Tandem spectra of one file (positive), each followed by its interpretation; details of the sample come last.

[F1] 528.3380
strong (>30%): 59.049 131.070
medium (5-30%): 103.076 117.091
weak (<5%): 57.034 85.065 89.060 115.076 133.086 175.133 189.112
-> C24H50NO11+; most likely C24H46O11 as [M+NH4]+. No structure assigned. Eluted at 1040 s.

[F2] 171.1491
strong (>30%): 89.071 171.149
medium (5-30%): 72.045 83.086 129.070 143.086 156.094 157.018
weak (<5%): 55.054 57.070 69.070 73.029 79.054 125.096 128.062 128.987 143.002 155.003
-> Tentatively 3-Cyclohexyl-1,1-dimethylurea, CN(C)C(=O)NC1CCCCC1 or a related isomer (C9H18N2O, [M+H]+). Eluted at 1031 s.
Candidates for C9H18N2O [M+H]+, with the chance of each: 3-Cyclohexyl-1,1-dimethylurea, CN(C)C(=O)NC1CCCCC1: 0.32; other: 0.68

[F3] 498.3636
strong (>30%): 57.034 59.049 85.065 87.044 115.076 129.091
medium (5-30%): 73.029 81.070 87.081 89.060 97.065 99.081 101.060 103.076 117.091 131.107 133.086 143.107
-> C24H52NO9+; most likely C24H48O9 as [M+NH4]+. No structure assigned. A better scan would help confirm this. Eluted at 1036 s.

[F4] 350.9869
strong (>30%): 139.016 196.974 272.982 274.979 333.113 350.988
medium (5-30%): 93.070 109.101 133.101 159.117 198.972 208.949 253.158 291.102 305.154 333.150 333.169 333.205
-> Small ions: 133.101 C10H13+, 109.101 C8H13+, 93.070 C7H9+. Eluted at 1043 s.

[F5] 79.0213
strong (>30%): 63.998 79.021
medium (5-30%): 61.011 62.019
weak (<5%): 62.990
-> Losses from the precursor: H2O to 61.011. C2H6OS, seen as [M+H]+; assigned to Dimethyl sulfoxide, C[S+](C)[O-]. Eluted at 1048 s.
Candidates for C2H6OS [M+H]+, with the chance of each: Dimethyl sulfoxide, C[S+](C)[O-]: 0.90; other: 0.10

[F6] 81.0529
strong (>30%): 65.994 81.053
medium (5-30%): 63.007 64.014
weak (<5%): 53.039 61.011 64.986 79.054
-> Tentative composition C5H6N+. The selected precursor is its M+1 isotope peak. Eluted at 1036 s.

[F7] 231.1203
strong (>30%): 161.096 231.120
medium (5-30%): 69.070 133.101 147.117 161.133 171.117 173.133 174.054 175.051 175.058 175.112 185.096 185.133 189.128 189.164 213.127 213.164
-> Losses from the precursor: C4H8 to 175.058. Small ions: 173.133 C13H17+, 171.117 C13H15+, 147.117 C11H15+, 133.101 C10H13+, 69.070 C5H9+. Eluted at 1042 s.

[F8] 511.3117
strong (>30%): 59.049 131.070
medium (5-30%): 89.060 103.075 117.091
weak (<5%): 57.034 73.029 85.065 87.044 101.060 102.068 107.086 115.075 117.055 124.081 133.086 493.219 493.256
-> Fragment formulas: 131.070 C6H11O3+, 103.075 C5H11O2+, 89.060 C4H9O2+, 59.049 C3H7O+. C24H47O11+; most likely C24H46O11 as [M+H]+. No structure assigned. Eluted at 1034 s.

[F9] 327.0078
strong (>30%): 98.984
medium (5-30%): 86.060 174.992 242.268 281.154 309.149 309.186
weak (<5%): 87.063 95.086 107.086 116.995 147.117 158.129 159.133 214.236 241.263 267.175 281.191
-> C9H19Cl3O4P+; most likely C9H18Cl3O4P as [M+H]+. No structure assigned. A better scan would help confirm this. Eluted at 1041 s.
Candidates for C9H18Cl3O4P [M+H]+, with the chance of each: Tris(1-chloro-2-propyl)phosphate, CC(CCl)OP(=O)(OC(C)CCl)OC(C)CCl: 0.24; Tris(2-chloropropyl) phosphate, CC(Cl)COP(=O)(OCC(C)Cl)OCC(C)Cl: 0.11; other: 0.65

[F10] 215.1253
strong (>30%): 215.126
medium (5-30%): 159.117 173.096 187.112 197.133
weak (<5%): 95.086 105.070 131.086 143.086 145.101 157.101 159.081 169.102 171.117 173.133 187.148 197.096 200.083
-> Not annotated. Eluted at 1030 s.

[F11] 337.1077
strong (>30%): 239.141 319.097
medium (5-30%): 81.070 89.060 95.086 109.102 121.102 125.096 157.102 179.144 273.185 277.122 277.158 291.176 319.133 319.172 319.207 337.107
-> Losses from the precursor: H2O to 319.097. Small ions: 157.102 C12H13+, 125.096 C8H13O+, 121.102 C9H13+, 109.102 C8H13+, 95.086 C7H11+, 89.060 C4H9O2+, 81.070 C6H9+. Eluted at 1037 s.

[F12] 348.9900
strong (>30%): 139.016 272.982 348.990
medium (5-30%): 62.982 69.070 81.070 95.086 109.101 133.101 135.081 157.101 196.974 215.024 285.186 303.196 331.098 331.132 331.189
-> Main product ions: 135.081 C9H11O+, 109.101 C8H13+, 95.086 C7H11+, 81.070 C6H9+, 69.070 C5H9+. [M+Na]+ of C9H18Cl3O4P; probably Tris(1-chloro-2-propyl)phosphate, CC(CCl)OP(=O)(OC(C)CCl)OC(C)CCl or a near isomer. Eluted at 1043 s.
Candidates for C9H18Cl3O4P [M+Na]+, with the chance of each: Tris(1-chloro-2-propyl)phosphate, CC(CCl)OP(=O)(OC(C)CCl)OC(C)CCl: 0.37; Tris(3-chloropropyl) phosphate, O=P(OCCCCl)(OCCCCl)OCCCCl: 0.07; Tris(2-chloropropyl) phosphate, CC(Cl)COP(=O)(OCC(C)Cl)OCC(C)Cl: 0.05; other: 0.51

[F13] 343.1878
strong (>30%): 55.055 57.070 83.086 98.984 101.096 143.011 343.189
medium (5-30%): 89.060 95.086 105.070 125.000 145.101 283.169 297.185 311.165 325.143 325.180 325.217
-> C14H32O7P+; most likely C14H31O7P as [M+H]+. No structure assigned. Eluted at 1034 s.
Candidates for C14H31O7P [M+H]+, with the chance of each: bis(2-butoxyethyl) 2-hydroxyethyl phosphate, CCCCOCCOP(=O)(OCCO)OCCOCCCC: 0.19; CCCCOCCOCCOP(=O)(O)OCCOCCCC (in silico): 0.05; other: 0.76

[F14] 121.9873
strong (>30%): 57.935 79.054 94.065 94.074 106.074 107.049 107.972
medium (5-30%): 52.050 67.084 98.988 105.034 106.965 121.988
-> Likely inorganic or metal-containing ion. A better scan would help confirm this. Eluted at 1048 s.

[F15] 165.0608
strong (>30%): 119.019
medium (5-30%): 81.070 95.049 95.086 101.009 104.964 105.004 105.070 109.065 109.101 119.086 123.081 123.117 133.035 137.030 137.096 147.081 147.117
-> Reads as magnesium adduct ion (MgC4H13O5+). Eluted at 1046 s.

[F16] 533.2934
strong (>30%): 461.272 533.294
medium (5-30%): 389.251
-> Peaks explained: 461.272 C21H42NaO9+, 389.251 C18H38NaO7+. C24H46NaO11+; most likely C24H46O11 as [M+Na]+. No structure assigned. Eluted at 1041 s.

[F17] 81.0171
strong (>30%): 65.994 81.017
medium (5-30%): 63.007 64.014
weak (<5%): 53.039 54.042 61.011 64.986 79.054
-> Losses from the precursor: H2O to 63.007. Eluted at 1034 s.

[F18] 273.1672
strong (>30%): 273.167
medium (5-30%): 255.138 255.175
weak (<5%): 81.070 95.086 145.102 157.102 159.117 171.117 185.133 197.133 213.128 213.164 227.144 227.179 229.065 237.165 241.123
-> Small ions: 171.117 C13H15+, 159.117 C12H15+, 157.102 C12H13+, 145.102 C11H13+, 95.086 C7H11+, 81.070 C6H9+. Eluted at 1040 s.

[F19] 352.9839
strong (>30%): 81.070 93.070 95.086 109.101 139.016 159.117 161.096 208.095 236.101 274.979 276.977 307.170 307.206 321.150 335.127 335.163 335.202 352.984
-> Likely inorganic or metal-containing ion. A better scan would help confirm this. Eluted at 1045 s.

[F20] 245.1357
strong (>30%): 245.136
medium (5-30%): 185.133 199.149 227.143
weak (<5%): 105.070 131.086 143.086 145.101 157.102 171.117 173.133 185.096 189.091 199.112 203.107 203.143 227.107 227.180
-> Small ions: 173.133 C13H17+, 171.117 C13H15+, 157.102 C12H13+, 145.101 C11H13+, 143.086 C11H11+, 131.086 C10H11+, 105.070 C8H9+. Eluted at 1036 s.

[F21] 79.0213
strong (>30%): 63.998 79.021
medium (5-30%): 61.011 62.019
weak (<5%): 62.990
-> Losses from the precursor: H2O to 61.011. C2H6OS, seen as [M+H]+; assigned to Dimethyl sulfoxide, C[S+](C)[O-]. Eluted at 1037 s.
Candidates for C2H6OS [M+H]+, with the chance of each: Dimethyl sulfoxide, C[S+](C)[O-]: 0.90; other: 0.10

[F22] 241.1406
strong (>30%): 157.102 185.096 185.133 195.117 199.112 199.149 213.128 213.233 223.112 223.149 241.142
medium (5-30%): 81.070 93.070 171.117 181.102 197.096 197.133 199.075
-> Tentative composition C11H22NaO4+. May be an in-source fragment. Eluted at 1039 s.

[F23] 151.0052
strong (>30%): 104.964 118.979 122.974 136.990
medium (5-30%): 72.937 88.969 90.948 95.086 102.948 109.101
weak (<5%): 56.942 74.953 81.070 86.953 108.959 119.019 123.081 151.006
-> Likely inorganic or metal-containing ion. Eluted at 1044 s.

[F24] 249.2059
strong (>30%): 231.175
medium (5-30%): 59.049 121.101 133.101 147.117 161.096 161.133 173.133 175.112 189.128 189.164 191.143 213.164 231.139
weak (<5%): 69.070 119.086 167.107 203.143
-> Tentative composition C13H29O4+. This spectrum alone may not be enough to confirm it. Some main peaks are unassigned, so the spectrum may be mixed. Eluted at 1050 s.

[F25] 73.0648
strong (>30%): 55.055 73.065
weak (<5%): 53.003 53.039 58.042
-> Losses from the precursor: H2O to 55.055. C4H9O+; most likely C4H8O as [M+H]+. No structure assigned. Eluted at 1038 s.
Candidates for C4H8O [M+H]+, with the chance of each: Butanone, CCC(C)=O: 0.47; 2-methylpropanal, CC(C)C=O: 0.11; other: 0.42

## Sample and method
MS platform: Q Exactive HF
Study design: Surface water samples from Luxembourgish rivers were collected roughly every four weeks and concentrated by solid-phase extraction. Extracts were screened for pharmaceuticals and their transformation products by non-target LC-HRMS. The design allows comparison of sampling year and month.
Setting: river, Luxembourg monitoring
Method: LC-HRMS Q Exactive HF, positive mode
Extract: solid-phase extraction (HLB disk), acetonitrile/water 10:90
Material: river surface water
Title: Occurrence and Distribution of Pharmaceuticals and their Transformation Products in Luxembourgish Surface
